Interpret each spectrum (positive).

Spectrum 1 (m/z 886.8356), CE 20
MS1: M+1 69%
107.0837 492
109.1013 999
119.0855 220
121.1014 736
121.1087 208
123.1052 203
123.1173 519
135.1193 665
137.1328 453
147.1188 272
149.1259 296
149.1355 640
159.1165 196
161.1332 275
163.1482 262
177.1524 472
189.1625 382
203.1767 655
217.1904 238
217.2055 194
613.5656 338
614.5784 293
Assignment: Small ions: 163.1482 C12H19+, 161.1332 C12H17+, 159.1165 C12H15+, 137.1328 C10H17+, 123.1173 C9H15+, 119.0855 C9H11+, 109.1013 C8H13+. Observed at 614 s.

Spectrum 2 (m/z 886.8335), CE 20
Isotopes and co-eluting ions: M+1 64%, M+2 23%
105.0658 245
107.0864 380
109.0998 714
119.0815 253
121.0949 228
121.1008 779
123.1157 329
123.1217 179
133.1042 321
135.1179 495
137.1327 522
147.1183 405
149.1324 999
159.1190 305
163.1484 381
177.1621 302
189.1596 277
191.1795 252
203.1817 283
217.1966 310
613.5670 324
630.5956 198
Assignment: Small ions: 163.1484 C12H19+, 149.1324 C11H17+, 137.1327 C10H17+, 107.0864 C8H11+. Observed at 614 s.

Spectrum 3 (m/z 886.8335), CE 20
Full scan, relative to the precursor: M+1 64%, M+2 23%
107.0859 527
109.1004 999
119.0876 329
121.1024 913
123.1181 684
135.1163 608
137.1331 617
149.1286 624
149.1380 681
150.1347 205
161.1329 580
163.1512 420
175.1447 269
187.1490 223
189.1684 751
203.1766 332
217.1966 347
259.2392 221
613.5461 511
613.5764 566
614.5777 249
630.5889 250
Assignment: Small ions: 161.1329 C12H17+, 137.1331 C10H17+, 135.1163 C10H15+, 107.0859 C8H11+. Observed at 614 s.

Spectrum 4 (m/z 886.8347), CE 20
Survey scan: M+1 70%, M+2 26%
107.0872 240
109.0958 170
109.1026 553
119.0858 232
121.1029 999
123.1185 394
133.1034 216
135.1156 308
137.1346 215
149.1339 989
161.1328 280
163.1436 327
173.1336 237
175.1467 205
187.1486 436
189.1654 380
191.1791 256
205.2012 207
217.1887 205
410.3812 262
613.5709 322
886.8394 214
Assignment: Small ions: 163.1436 C7H19N2O2+, 161.1328 C12H17+, 119.0858 C9H11+. Observed at 615 s.

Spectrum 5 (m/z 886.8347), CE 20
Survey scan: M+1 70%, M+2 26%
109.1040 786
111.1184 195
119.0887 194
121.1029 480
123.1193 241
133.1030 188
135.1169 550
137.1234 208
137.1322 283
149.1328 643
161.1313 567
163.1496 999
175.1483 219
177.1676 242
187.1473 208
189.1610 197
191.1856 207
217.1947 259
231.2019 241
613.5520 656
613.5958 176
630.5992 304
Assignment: Small ions: 149.1328 C11H17+, 137.1322 C10H17+, 135.1169 C10H15+. Observed at 615 s.

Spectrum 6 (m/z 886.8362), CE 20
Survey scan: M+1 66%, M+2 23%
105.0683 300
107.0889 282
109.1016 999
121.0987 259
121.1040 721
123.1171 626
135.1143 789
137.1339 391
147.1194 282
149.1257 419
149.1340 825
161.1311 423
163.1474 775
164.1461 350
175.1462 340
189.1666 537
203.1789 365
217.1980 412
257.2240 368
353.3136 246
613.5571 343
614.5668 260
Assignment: Small ions: 163.1474 C12H19+, 123.1171 C9H15+, 109.1016 C8H13+. Observed at 615 s.

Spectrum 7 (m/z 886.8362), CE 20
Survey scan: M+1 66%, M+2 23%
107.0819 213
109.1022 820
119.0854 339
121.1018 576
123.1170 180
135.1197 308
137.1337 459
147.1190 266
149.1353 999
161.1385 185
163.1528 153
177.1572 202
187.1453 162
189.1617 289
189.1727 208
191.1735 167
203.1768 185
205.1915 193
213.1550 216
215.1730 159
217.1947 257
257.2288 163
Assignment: Tentative composition C61H108NO2+. Much of the strong signal is not assigned to this ion. Observed at 615 s.

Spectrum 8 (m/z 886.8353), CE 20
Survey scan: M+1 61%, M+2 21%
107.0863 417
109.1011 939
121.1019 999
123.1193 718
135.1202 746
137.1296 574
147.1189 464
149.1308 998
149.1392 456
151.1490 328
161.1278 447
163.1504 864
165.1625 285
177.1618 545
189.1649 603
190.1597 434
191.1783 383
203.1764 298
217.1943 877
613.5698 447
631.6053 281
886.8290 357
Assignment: Small ions: 151.1490 C11H19+, 149.1392 C5H17N4O+, 109.1011 C8H13+, 107.0863 C8H11+. Observed at 616 s.

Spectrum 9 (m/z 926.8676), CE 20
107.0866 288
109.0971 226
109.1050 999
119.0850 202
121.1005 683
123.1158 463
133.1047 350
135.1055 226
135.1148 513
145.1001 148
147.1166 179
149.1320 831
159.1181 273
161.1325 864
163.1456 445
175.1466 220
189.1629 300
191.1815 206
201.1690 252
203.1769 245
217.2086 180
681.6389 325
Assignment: Small ions: 161.1325 C12H17+, 149.1320 C11H17+, 147.1166 C11H15+, 119.0850 C9H11+. Observed at 616 s.

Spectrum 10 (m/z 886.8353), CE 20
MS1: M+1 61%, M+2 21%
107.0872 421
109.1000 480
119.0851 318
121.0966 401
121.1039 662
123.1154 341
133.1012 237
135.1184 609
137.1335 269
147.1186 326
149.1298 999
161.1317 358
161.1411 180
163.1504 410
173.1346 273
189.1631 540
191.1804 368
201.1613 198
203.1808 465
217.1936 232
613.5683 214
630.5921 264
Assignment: Small ions: 161.1317 C12H17+, 137.1335 C10H17+, 133.1012 C10H13+, 119.0851 C9H11+. Observed at 616 s.

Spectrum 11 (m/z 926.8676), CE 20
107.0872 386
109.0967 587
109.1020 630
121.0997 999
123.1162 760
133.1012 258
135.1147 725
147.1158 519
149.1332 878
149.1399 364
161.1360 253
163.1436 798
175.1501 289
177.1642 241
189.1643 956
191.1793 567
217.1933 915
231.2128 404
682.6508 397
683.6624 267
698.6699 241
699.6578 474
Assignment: Small ions: 163.1436 C7H19N2O2+, 149.1399 C5H17N4O+, 149.1332 C11H17+, 133.1012 C10H13+, 123.1162 C9H15+, 109.1020 C8H13+. Observed at 616 s.

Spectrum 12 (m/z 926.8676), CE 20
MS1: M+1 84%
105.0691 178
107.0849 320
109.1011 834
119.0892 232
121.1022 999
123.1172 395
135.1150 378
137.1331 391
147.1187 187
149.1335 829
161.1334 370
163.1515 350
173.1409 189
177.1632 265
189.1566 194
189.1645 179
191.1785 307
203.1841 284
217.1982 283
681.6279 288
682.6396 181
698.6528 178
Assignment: Small ions: 161.1334 C12H17+, 137.1331 C10H17+, 123.1172 C9H15+, 109.1011 C8H13+, 107.0849 C8H11+. Observed at 617 s.

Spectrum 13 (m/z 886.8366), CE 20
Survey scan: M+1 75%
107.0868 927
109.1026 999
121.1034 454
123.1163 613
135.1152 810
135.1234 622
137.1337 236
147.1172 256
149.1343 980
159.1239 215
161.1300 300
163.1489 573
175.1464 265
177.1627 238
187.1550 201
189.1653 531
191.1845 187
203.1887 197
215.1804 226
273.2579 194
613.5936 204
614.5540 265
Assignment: Small ions: 163.1489 C12H19+, 147.1172 C11H15+, 123.1163 C9H15+. Observed at 617 s.

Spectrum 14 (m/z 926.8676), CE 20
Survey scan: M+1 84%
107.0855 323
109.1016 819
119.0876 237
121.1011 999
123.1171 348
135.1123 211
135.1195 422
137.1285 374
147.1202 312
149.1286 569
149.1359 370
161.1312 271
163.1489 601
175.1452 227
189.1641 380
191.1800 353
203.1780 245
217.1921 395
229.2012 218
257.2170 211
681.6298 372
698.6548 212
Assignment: Small ions: 163.1489 C12H19+, 135.1123 C5H15N2O2+, 123.1171 C9H15+, 109.1016 C8H13+, 107.0855 C8H11+. Observed at 617 s.

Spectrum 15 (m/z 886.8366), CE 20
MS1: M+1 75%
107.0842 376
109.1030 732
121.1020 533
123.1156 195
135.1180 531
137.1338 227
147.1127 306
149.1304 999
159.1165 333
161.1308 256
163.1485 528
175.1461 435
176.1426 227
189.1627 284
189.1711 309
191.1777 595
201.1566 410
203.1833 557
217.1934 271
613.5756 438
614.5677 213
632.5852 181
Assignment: Small ions: 163.1485 C12H19+, 159.1165 C12H15+. Observed at 617 s.

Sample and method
Listed for the study as a whole: Oryza sativa, blank sample, Lactuca sativa var. capitata, Allium cepa
Instrument: Waters Xevo G2 Q-Tof
Run details: organism: Glehnia littoralis; tissue: leaf, stem
Dataset: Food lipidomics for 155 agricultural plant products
